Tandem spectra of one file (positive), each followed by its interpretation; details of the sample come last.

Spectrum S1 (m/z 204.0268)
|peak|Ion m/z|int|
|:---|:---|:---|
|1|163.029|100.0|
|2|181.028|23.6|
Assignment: Likely inorganic or metal-containing ion. A better scan would help confirm this. Estimated probability 0.78. tR 156 s. CE 35.

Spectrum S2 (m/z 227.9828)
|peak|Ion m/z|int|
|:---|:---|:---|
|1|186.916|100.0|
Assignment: Likely inorganic or metal-containing ion. Estimated probability 0.65. tR 158 s. CE 35.

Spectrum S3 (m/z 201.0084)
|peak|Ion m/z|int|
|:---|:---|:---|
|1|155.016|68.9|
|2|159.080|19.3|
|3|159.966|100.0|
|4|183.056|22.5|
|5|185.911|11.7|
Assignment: Likely inorganic or metal-containing ion. A better scan would help confirm this. Estimated probability 0.78. The spectrum may be mixed. tR 158 s. CE 35.

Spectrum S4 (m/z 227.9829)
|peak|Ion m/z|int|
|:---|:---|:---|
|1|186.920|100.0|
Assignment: Likely inorganic or metal-containing ion. Estimated probability 0.65. tR 160 s. CE 35.

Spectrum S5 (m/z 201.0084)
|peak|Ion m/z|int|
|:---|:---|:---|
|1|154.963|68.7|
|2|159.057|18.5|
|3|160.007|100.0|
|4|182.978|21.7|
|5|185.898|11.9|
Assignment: Likely inorganic or metal-containing ion. A better scan would help confirm this. Estimated probability 0.78. tR 160 s. CE 35.

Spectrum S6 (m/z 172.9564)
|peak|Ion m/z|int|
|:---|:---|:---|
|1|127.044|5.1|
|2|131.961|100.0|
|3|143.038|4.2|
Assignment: Likely inorganic or metal-containing ion. Estimated probability 0.65. tR 161 s. CE 35.

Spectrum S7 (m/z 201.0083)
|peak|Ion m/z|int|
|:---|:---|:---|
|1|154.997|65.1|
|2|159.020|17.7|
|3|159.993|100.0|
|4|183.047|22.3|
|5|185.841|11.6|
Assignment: Likely inorganic or metal-containing ion. A better scan would help confirm this. Estimated probability 0.78. The spectrum may be mixed. tR 163 s. CE 35.

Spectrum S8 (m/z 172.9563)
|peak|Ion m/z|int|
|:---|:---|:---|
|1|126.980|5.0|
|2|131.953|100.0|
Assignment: Likely inorganic or metal-containing ion. Estimated probability 0.65. tR 164 s. CE 35.

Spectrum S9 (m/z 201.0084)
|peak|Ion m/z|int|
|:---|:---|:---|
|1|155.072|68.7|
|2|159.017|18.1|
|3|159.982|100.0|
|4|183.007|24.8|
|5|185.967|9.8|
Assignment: Likely inorganic or metal-containing ion. A better scan would help confirm this. Estimated probability 0.78. tR 165 s. CE 35.

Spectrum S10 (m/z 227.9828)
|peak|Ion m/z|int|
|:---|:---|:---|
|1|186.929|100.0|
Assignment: Likely inorganic or metal-containing ion. Estimated probability 0.65. tR 168 s. CE 35.

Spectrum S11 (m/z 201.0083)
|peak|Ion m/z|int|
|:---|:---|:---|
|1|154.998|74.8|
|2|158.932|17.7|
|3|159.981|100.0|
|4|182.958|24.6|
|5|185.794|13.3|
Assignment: Likely inorganic or metal-containing ion. A better scan would help confirm this. Estimated probability 0.78. tR 168 s. CE 35.

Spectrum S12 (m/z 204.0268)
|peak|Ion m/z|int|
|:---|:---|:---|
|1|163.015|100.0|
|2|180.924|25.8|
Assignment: Likely inorganic or metal-containing ion. A better scan would help confirm this. Estimated probability 0.78. tR 168 s. CE 35.

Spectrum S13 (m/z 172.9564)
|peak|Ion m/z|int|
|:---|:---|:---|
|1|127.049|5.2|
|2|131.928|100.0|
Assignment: Likely inorganic or metal-containing ion. Estimated probability 0.65. tR 169 s. CE 35.

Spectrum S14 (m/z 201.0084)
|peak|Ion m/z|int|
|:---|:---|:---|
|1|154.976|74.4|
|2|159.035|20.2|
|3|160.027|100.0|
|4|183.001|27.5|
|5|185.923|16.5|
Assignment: Likely inorganic or metal-containing ion. A better scan would help confirm this. Estimated probability 0.78. tR 170 s. CE 35.

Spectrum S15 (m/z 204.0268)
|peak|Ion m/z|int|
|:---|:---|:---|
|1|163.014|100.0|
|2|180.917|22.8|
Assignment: Likely inorganic or metal-containing ion. A better scan would help confirm this. Estimated probability 0.78. tR 171 s. CE 35.

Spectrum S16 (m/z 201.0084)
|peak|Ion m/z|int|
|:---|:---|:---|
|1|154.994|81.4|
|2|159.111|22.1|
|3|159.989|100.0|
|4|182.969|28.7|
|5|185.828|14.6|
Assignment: Likely inorganic or metal-containing ion. A better scan would help confirm this. Estimated probability 0.78. tR 173 s. CE 35.

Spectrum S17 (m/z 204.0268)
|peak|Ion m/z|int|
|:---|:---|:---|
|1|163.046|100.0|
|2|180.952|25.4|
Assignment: Likely inorganic or metal-containing ion. A better scan would help confirm this. Estimated probability 0.78. tR 173 s. CE 35.

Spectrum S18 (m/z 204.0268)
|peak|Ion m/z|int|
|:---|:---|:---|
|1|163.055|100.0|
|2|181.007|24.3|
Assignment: Likely inorganic or metal-containing ion. A better scan would help confirm this. Estimated probability 0.78. tR 176 s. CE 35.

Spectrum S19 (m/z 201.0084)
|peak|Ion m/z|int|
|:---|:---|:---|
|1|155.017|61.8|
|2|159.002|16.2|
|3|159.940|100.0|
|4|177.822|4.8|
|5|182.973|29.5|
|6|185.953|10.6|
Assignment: Likely inorganic or metal-containing ion. A better scan would help confirm this. Estimated probability 0.78. tR 176 s. CE 35.

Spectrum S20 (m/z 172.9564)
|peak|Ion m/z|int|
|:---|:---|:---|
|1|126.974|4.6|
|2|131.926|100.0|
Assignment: Likely inorganic or metal-containing ion. Estimated probability 0.65. tR 176 s. CE 35.

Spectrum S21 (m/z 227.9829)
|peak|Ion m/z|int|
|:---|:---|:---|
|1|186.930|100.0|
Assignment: Likely inorganic or metal-containing ion. Estimated probability 0.65. tR 178 s. CE 35.

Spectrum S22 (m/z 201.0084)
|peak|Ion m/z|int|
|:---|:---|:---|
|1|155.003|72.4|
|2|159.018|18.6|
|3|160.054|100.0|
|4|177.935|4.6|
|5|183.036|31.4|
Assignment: Likely inorganic or metal-containing ion. A better scan would help confirm this. Estimated probability 0.78. tR 178 s. CE 35.

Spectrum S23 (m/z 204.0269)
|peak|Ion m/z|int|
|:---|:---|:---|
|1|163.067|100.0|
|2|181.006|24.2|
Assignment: Likely inorganic or metal-containing ion. A better scan would help confirm this. Estimated probability 0.78. tR 178 s. CE 35.

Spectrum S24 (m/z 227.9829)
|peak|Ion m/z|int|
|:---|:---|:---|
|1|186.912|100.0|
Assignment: Likely inorganic or metal-containing ion. Estimated probability 0.65. tR 180 s. CE 35.

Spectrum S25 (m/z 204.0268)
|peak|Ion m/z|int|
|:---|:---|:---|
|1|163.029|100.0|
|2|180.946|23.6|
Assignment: Likely inorganic or metal-containing ion. A better scan would help confirm this. Estimated probability 0.78. tR 181 s. CE 35.

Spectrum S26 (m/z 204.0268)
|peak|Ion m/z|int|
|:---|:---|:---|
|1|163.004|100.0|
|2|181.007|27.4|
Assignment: Likely inorganic or metal-containing ion. A better scan would help confirm this. Estimated probability 0.78. tR 183 s. CE 35.

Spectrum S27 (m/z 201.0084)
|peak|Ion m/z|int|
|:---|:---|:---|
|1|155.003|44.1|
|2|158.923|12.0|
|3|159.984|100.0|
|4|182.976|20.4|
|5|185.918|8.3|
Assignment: Likely inorganic or metal-containing ion. A better scan would help confirm this. Estimated probability 0.78. The spectrum may be mixed. tR 183 s. CE 35.

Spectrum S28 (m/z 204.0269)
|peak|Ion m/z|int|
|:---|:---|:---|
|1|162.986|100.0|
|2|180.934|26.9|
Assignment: Likely inorganic or metal-containing ion. A better scan would help confirm this. Estimated probability 0.78. tR 186 s. CE 35.

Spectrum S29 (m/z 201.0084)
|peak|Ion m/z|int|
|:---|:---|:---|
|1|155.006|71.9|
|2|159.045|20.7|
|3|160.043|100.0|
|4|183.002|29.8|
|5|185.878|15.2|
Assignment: Likely inorganic or metal-containing ion. A better scan would help confirm this. Estimated probability 0.78. The spectrum may be mixed. tR 186 s. CE 35.

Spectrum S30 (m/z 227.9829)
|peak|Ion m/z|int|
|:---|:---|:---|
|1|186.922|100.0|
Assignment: Likely inorganic or metal-containing ion. Estimated probability 0.65. tR 188 s. CE 35.

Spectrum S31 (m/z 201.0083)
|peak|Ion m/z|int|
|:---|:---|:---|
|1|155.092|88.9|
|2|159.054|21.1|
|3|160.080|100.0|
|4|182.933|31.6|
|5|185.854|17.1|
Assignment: Likely inorganic or metal-containing ion. A better scan would help confirm this. Estimated probability 0.78. tR 188 s. CE 35.

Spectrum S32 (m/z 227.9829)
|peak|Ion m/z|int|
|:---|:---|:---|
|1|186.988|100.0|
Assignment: Likely inorganic or metal-containing ion. Estimated probability 0.65. tR 190 s. CE 35.

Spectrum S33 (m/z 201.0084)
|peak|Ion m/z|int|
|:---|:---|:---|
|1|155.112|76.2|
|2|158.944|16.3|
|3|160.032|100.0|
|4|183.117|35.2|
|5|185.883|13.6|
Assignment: Likely inorganic or metal-containing ion. A better scan would help confirm this. Estimated probability 0.78. tR 191 s. CE 35.

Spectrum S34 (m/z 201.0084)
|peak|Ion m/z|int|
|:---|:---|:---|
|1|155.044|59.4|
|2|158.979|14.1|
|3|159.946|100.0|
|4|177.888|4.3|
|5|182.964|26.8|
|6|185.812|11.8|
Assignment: Likely inorganic or metal-containing ion. A better scan would help confirm this. Estimated probability 0.78. tR 193 s. CE 35.

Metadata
Listed for the study as a whole: Physcomitrium patens, blank sample
MS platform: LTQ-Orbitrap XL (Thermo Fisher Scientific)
Sample: organism: Physcomitrium patens; tissue: gametophore; treatment: 18O treatment; strain: Gransden
Study: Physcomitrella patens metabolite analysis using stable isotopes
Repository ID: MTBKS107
